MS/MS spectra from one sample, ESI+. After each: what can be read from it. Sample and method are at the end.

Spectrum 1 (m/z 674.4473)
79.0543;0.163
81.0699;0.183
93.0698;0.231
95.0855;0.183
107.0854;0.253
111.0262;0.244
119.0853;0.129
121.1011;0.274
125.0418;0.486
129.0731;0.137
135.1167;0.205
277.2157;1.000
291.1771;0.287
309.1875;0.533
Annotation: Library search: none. No confident formula. Fragments with one fitting formula: 135.1167 C10H15+, 121.1011 C9H13+, 107.0854 C8H11+, 95.0855 C7H11+, 93.0698 C7H9+. RT 401 s.

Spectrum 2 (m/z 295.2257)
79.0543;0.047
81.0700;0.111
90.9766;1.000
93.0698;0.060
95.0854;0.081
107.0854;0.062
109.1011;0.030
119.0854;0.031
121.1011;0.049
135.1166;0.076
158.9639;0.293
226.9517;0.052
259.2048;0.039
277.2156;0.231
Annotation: C18H31O3+; most likely C18H30O3 as [M+H]+. No structure assigned. Much of the strong signal is not assigned to this ion. RT 424 s.

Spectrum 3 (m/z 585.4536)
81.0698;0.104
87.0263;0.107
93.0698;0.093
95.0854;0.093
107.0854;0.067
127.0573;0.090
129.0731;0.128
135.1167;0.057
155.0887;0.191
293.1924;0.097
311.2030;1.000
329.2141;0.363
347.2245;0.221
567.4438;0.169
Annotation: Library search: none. Ranked ion formulas (unconfirmed): C34H65O5S+ (100% of fragment height). Neutral losses: H2O to 567.4438. Fragments with one fitting formula: 135.1167 C10H15+, 107.0854 C8H11+, 95.0854 C7H11+, 93.0698 C7H9+, 81.0698 C6H9+. RT 451 s.

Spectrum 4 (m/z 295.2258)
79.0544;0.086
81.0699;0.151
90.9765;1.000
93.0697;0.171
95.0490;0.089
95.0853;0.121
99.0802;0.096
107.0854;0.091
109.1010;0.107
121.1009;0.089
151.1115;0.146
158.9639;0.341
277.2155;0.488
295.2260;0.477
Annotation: Fragment formulas: 277.2155 C18H29O2+, 151.1115 C10H15O+, 93.0697 C7H9+, 81.0699 C6H9+. C18H31O3+; most likely C18H30O3 as [M+H]+. No structure assigned. RT 387 s.

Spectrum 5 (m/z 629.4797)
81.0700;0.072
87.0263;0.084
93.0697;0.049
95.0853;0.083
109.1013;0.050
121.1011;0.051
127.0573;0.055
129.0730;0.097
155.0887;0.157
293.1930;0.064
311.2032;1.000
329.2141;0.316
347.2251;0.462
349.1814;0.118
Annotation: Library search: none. Ranked ion formulas (unconfirmed): C36H69O6S+ (95% of fragment height). Fragments with one fitting formula: 121.1011 C9H13+, 109.1013 C8H13+, 95.0853 C7H11+, 81.0700 C6H9+. RT 424 s.

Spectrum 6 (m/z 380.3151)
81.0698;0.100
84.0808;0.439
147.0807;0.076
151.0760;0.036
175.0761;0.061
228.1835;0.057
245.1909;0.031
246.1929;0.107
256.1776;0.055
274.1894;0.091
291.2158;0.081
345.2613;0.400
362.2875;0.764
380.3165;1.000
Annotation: Tentative composition C23H42NO3+. RT 217 s.

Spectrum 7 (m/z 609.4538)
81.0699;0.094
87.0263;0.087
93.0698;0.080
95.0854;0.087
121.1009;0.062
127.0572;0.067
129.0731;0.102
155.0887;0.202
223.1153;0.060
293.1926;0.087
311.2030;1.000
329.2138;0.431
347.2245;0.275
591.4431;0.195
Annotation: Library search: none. Ranked ion formulas (unconfirmed): C36H65O5S+ (100% of fragment height). Neutral losses: H2O to 591.4431. Fragments with one fitting formula: 121.1009 C9H13+, 95.0854 C7H11+, 93.0698 C7H9+, 81.0699 C6H9+. RT 436 s.

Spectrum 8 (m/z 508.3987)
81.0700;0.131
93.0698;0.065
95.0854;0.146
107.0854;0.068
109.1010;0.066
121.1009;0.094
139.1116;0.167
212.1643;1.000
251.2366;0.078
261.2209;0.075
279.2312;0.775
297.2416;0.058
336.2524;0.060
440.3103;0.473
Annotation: Tentative composition C30H54NO5+. RT 404 s.

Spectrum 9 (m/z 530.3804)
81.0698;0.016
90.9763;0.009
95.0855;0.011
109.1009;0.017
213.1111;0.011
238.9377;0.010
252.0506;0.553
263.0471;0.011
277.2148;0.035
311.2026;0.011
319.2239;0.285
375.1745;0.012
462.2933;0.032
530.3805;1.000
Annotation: Tentative composition C30H53NNaO5+. Another ion of the same compound would help confirm this. RT 404 s.

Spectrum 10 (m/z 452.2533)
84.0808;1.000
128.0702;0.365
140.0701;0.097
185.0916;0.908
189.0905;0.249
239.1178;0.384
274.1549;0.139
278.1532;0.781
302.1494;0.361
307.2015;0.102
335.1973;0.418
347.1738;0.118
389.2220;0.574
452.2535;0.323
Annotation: Tentative composition C26H34N3O4+. RT 181 s.

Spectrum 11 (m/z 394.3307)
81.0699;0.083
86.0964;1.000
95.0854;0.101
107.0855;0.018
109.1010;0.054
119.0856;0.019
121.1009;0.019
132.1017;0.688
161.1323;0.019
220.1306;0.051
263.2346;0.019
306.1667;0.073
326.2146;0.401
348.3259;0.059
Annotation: Likely the lipid FA 18:2 amide of leucine (C24H43NO3, [M+H]+). RT 390 s.

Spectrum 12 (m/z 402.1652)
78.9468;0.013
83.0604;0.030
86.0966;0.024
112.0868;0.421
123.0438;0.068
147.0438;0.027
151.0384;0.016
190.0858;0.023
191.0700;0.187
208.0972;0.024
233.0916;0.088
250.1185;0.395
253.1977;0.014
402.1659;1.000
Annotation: Fragment formulas: 250.1185 C12H16N3O3+, 233.0916 C12H13N2O3+, 191.0700 C11H11O3+, 123.0438 C7H7O2+, 112.0868 C5H10N3+, 83.0604 C4H7N2+. C20H24N3O6+; most likely C20H23N3O6 as [M+H]+. No structure assigned. RT 124 s.

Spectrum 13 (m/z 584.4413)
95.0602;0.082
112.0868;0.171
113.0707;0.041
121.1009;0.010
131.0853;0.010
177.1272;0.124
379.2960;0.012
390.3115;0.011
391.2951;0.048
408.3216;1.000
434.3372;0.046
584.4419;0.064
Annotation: Peaks explained: 434.3372 C25H44N3O3+, 408.3216 C23H42N3O3+, 391.2951 C23H39N2O3+, 177.1272 C12H17O+, 112.0868 C5H10N3+, 95.0602 C5H7N2+. Tentative composition C35H58N3O4+. RT 249 s.

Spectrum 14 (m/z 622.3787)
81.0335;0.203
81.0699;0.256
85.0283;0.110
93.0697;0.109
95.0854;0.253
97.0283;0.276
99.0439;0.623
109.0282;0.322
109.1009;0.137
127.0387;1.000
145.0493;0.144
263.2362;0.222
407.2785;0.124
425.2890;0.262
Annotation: Fragments: 127.0387 C6H7O3+, 109.0282 C6H5O2+, 99.0439 C5H7O2+, 97.0283 C5H5O2+. Tentatively CCCCCC=CCC=CCCCCCCCC(=O)OCC1OC(OC2OC(CO)C(O)C(O)C2O)C(O)C(O)C1O or a related isomer (C30H52O12, [M+NH4]+). RT 300 s.
Candidates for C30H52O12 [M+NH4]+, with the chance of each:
- CCCCCC=CCC=CCCCCCCCC(=O)OCC1(OC2OC(CO)C(O)C(O)C2O)OC(CO)C(O)C1O (6%)
- CCCCCC=CCC=CCCCCCCCC(=O)OCC1OC(OC2(CO)OC(CO)C(O)C2O)C(O)C(O)C1O (6%)
- CCCCCC=CCC=CCCCCCCCC(=O)OCC1OC(CO)(OC2OC(CO)C(O)C(O)C2O)C(O)C1O (3%)
- CCCCCC=CCC=CCCCCCCCC(=O)OCC1OC(OC2OC(CO)C(O)C(O)C2O)C(O)C(O)C1O (3%)
- none of these (82%)

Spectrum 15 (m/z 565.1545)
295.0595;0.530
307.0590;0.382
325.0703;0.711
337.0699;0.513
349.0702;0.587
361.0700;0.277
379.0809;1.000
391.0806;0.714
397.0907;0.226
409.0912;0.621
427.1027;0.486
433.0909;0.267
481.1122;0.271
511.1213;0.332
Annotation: Main product ions: 427.1027 C22H19O9+, 337.0699 C19H13O6+, 325.0703 C18H13O6+, 295.0595 C17H11O5+. The ion is C26H29O14+. Class: Flavonoids. RT 127 s.

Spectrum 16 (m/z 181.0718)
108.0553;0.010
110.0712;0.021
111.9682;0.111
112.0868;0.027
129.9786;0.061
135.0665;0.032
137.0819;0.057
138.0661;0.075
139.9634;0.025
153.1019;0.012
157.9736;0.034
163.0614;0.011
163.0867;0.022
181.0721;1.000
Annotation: The ion is C7H9N4O2+. RT 37 s.

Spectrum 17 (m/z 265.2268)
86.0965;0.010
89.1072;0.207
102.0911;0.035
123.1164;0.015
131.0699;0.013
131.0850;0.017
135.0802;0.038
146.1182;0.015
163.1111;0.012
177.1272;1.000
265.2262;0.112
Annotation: Tentative composition C16H29N2O+. This scan alone may not settle the call. RT 127 s.

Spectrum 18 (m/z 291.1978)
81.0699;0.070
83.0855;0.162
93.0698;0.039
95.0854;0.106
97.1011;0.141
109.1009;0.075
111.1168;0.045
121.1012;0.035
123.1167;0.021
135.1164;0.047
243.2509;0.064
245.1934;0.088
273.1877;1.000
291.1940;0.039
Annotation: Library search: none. Ranked ion formulas (unconfirmed): C15H31O3S+ (95% of fragment height). Top candidate: [M+H]+ of C15H30O3S. Neutral losses: H2O to 273.1877. Fragments with one fitting formula: 97.1011 C7H13+, 83.0855 C6H11+, 81.0699 C6H9+. RT 243 s.

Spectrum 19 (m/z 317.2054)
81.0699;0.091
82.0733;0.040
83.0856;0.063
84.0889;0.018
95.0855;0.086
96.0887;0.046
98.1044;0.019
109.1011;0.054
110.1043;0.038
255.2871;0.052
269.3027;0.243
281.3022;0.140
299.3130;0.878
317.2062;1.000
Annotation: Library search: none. No confident formula. Fragments with one fitting formula: 109.1011 C8H13+, 95.0855 C7H11+, 83.0856 C6H11+, 81.0699 C6H9+. RT 302 s.

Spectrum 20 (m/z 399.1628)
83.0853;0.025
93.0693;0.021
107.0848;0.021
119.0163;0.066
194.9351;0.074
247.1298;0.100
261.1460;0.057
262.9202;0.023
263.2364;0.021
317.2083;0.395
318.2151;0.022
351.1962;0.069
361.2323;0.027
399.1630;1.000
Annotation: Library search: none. No confident formula. Fragments with one fitting formula: 107.0848 C8H11+, 93.0693 C7H9+, 83.0853 C6H11+. RT 283 s.

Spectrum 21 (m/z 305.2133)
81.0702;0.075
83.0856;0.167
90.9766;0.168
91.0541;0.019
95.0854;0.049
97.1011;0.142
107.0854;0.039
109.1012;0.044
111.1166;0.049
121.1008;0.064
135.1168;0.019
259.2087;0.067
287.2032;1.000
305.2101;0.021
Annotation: C16H33O3S+; most likely C16H32O3S as [M+H]+. No structure assigned. This scan alone may not settle the call. RT 260 s.

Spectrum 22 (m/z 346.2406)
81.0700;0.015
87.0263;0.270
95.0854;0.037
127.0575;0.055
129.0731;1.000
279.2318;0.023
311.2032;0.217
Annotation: Tentative composition C18H36NO3S+. RT 315 s.

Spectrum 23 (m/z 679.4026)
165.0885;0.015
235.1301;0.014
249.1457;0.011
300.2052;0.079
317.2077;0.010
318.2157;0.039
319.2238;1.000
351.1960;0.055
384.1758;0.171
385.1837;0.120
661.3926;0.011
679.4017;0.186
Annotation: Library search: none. Ranked ion formulas (unconfirmed): C35H60NaO11+ (100% of fragment height). RT 399 s.

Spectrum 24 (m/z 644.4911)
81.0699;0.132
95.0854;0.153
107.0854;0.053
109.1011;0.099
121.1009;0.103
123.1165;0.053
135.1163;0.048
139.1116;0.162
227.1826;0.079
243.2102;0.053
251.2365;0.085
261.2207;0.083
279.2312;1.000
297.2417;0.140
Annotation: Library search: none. Ranked ion formulas (unconfirmed): C36H70NO6S+ (100% of fragment height). Fragments with one fitting formula: 139.1116 C9H15O+, 121.1009 C9H13+, 109.1011 C8H13+, 95.0854 C7H11+, 81.0699 C6H9+. RT 417 s.

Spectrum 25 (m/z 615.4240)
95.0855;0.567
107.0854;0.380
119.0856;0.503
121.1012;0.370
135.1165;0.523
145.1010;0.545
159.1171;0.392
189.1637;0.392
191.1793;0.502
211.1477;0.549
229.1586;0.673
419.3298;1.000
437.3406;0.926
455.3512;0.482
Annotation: Peaks explained: 437.3406 C30H45O2+, 419.3298 C30H43O+, 229.1586 C16H21O+, 211.1477 C16H19+, 145.1010 C11H13+, 95.0855 C7H11+. C37H59O7+; most likely C37H58O7 as [M+H]+. No structure assigned. RT 368 s.

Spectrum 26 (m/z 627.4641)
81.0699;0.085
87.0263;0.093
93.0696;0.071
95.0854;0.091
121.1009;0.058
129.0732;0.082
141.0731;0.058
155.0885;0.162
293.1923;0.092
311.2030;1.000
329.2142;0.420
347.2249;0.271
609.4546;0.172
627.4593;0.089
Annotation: Peaks explained: 347.2249 C18H35O4S+, 329.2142 C18H33O3S+, 311.2030 C18H31O2S+. Tentative composition C36H67O6S+. RT 409 s.

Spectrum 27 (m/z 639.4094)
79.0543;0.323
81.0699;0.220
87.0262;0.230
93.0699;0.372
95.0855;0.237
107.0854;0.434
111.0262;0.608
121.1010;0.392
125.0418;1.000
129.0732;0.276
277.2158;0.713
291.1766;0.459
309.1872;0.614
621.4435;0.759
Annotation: Tentative composition C35H59O10+. RT 401 s.

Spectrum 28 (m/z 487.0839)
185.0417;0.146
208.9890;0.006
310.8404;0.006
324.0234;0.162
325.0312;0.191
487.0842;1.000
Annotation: Tentatively Hyperoside, O=c1c(OC2OC(CO)C(O)C(O)C2O)c(-c2ccc(O)c(O)c2)oc2cc(O)cc(O)c12 or a related isomer (C21H20O12, [M+Na]+). RT 141 s.
Candidates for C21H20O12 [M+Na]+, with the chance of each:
- Hyperoside, O=c1c(OC2OC(CO)C(O)C(O)C2O)c(-c2ccc(O)c(O)c2)oc2cc(O)cc(O)c12 (65%)
- Isoquercitroside, O=c1c(OC2OC(C(O)CO)C(O)C2O)c(-c2ccc(O)c(O)c2)oc2cc(O)cc(O)c12 (8%)
- none of these (27%)

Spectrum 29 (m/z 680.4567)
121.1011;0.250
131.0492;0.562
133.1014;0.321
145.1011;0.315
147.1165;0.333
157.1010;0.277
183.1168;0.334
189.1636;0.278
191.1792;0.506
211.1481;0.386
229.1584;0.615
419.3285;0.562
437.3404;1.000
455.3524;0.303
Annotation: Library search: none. No confident formula. Fragments with one fitting formula: 157.1010 C12H13+, 147.1165 C11H15+, 145.1011 C11H13+, 133.1014 C10H13+, 121.1011 C9H13+. RT 372 s.

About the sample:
Sample origin: Homo sapiens
Mass spectrometer: Q Exactive
Run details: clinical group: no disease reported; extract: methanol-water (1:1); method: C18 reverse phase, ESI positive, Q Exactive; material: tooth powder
Title: phase2 1000 teeth
Keywords: Teeth, Stains
